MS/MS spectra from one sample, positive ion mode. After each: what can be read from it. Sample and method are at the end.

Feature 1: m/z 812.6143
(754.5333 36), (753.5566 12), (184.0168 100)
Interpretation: The ion is C46H87NO8P+. A better scan would help confirm this. Eluted at 21.9 min.

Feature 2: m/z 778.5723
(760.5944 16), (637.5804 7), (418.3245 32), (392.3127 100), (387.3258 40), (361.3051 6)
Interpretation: The ion is C45H81NO7P+. A better scan would help confirm this. Eluted at 22.0 min.

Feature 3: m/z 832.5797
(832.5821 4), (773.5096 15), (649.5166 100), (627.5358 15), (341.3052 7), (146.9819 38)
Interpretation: Fragment formulas: 773.5096 C43H75NaO8P+, 627.5358 C41H71O4+, 146.9819 C2H5NaO4P+. A weak lead: PC 38:4, C46H84NO8P, [M+Na]+. (p = 0.50). Eluted at 20.8 min.

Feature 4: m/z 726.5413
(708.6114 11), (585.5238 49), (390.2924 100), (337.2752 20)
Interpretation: Mass differences fit C2H8NO4P to 585.5238. Probably PE O-36:4, C41H76NO7P, as [M+H]+. (p = 0.81). Eluted at 20.7 min.

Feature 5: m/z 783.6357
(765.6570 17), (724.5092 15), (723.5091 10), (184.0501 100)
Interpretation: Probably SM 40:3;O2, C45H87N2O6P, as [M+H]+. A better scan would help confirm this. (p = 0.76). Eluted at 20.9 min.

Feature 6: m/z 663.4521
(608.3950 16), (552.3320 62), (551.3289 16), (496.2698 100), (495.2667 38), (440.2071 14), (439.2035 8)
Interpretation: Fragment formulas: 551.3289 C34H48O4P+, 495.2667 C30H40O4P+. [M+H]+ of C42H63O4P, probably Tris(2,4-di-tert-butylphenyl)phosphate, CC(C)(C)c1ccc(OP(=O)(Oc2ccc(C(C)(C)C)cc2C(C)(C)C)Oc2ccc(C(C)(C)C)cc2C(C)(C)C)c(C(C)(C)C)c1. Eluted at 21.2 min.

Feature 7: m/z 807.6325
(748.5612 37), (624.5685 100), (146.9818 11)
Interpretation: Mass differences fit C3H9N to 748.5612. Fragment formulas: 748.5612 C42H80NNaO6P+, 624.5685 C40H75NNaO2+. A weak lead: SM 40:2;O2, C45H89N2O6P, [M+Na]+. (p = 0.51). Eluted at 22.3 min.

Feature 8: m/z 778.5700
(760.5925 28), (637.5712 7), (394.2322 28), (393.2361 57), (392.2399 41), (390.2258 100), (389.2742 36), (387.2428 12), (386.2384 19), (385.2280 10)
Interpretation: Tentative composition C45H81NO7P+. A better scan would help confirm this. Eluted at 21.6 min.

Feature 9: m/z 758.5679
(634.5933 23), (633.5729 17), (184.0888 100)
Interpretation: Tentative composition C42H81NO8P+. A better scan would help confirm this. (p = 0.70). Eluted at 20.2 min.

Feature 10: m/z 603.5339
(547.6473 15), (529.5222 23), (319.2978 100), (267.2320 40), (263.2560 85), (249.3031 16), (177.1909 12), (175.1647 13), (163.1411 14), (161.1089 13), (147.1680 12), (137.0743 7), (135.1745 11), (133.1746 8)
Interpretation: Tentative composition C39H71O4+. Eluted at 21.4 min.

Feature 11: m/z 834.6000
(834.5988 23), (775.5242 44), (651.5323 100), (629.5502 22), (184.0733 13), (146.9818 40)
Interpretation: Peaks explained: 775.5242 C43H77NaO8P+, 146.9818 C2H5NaO4P+. Tentative composition C46H86NNaO8P+. Likely class: Glycerophospholipids. (p = 0.59). Eluted at 21.6 min.

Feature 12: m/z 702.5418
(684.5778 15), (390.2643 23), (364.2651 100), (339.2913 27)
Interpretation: The ion is C39H77NO7P+. A better scan would help confirm this. Eluted at 21.8 min.

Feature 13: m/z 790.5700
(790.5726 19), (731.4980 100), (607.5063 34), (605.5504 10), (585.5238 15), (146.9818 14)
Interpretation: Mass differences fit C3H9N to 731.4980. Fragments: 731.4980 C41H73NaO7P+, 585.5238 C39H69O3+. Likely formula C44H82NO7P ([M+Na]+, ion C44H82NNaO7P+). Likely class: Glycerophospholipids. (p = 0.76). Eluted at 20.1 min.

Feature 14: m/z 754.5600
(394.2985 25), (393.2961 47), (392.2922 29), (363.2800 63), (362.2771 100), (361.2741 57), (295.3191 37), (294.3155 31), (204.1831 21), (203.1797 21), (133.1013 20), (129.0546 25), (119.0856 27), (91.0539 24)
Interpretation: Small ions: 129.0546 C6H9O3+, 119.0856 C9H11+, 91.0539 C7H7+. Commonly read as 91.0539 (benzyl or tropylium), though other structures fit. Eluted at 21.9 min.

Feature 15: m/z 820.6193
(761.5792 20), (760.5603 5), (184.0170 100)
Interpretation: Tentative composition C48H87NO7P+. A better scan would help confirm this. Eluted at 21.6 min.

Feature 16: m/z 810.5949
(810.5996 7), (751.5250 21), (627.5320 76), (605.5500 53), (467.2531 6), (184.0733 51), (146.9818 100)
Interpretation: Tentative composition C44H86NNaO8P+. A better scan would help confirm this. (p = 0.88). Eluted at 22.1 min.

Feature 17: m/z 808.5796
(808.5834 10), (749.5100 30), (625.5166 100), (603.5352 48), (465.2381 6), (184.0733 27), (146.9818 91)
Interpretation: Assigned ions: 749.5100 C41H75NaO8P+, 603.5352 C39H71O4+, 465.2381 C23H39NaO6P+, 146.9818 C2H5NaO4P+. Likely formula C44H84NO8P ([M+Na]+, ion C44H84NNaO8P+). (p = 0.70). Eluted at 21.1 min.

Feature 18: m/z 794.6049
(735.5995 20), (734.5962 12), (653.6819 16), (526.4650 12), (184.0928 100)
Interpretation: Tentative composition C46H85NO7P+. Eluted at 21.7 min.

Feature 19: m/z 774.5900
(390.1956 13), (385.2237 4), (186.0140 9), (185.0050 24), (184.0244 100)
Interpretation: Tentative composition C43H83NO8P+. Eluted at 20.1 min.

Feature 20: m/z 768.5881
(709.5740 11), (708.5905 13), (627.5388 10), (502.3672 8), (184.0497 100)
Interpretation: Tentative composition C44H83NO7P+. A better scan would help confirm this. (p = 0.75). Eluted at 20.4 min.

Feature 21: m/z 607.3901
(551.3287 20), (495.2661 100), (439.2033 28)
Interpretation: Mass differences fit C4H8 to 551.3287. Fragment formulas: 551.3287 C34H48O4P+, 495.2661 C30H40O4P+, 439.2033 C26H32O4P+. Likely formula C38H55O4P ([M+H]+, ion C38H56O4P+). (p = 0.88). Eluted at 21.3 min.
Possible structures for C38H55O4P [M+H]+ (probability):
  0.16 CC(C)(C)c1ccc(OP(=O)(Oc2ccc(C(C)(C)C)cc2C(C)(C)C)Oc2ccc(C(C)(C)C)cc2C(C)(C)C)cc1 (in silico)
  0.04 (2-tert-butylphenyl) bis(2,4-ditert-butylphenyl) phosphate, CC(C)(C)c1ccc(OP(=O)(Oc2ccccc2C(C)(C)C)Oc2ccc(C(C)(C)C)cc2C(C)(C)C)c(C(C)(C)C)c1
  0.80 not listed

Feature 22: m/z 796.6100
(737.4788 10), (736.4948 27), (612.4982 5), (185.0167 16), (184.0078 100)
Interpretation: Tentative composition C46H85NO7P+. What was isolated is the M+2 isotope of that ion. (p = 0.67). Eluted at 20.1 min.

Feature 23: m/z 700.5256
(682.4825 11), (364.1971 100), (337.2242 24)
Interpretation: Tentative composition C39H75NO7P+. A better scan would help confirm this. Eluted at 20.6 min.

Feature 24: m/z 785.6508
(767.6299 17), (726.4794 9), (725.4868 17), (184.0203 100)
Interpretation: Tentative composition C45H90N2O6P+. Eluted at 22.0 min.

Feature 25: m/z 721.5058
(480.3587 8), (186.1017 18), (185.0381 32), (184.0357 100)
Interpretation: Tentative composition C38H73O12+. A better scan would help confirm this. (p = 0.52). Eluted at 21.3 min.

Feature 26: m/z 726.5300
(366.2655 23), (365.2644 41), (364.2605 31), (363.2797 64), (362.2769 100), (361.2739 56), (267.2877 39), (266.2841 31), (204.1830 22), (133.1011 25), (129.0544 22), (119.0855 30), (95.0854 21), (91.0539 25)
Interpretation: Small ions: 133.1011 C10H13+, 119.0855 C9H11+, 91.0539 C7H7+. Commonly read as 91.0539 (benzyl or tropylium), though other structures fit. Eluted at 20.3 min.

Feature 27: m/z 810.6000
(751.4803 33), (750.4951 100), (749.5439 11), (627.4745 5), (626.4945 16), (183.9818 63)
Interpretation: Tentative composition C46H85NO8P+. Some main peaks are unassigned, so the spectrum may be mixed. Eluted at 21.2 min.

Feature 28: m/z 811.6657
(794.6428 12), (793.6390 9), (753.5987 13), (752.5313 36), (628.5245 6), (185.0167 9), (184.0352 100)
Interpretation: Tentative composition C47H92N2O6P+. A better scan would help confirm this. Eluted at 22.2 min.

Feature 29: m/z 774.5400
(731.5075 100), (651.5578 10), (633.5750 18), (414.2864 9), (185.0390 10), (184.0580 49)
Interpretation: Tentative composition C43H78NNaO7P+. A better scan would help confirm this. Some main peaks are unassigned, so the spectrum may be mixed. Eluted at 22.0 min.

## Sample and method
Species: Homo sapiens
Instrument: LTQ Velos ETD
Clinical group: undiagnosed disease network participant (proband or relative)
Material: blood plasma
Method: LC-MS/MS lipidomics, positive mode
Project: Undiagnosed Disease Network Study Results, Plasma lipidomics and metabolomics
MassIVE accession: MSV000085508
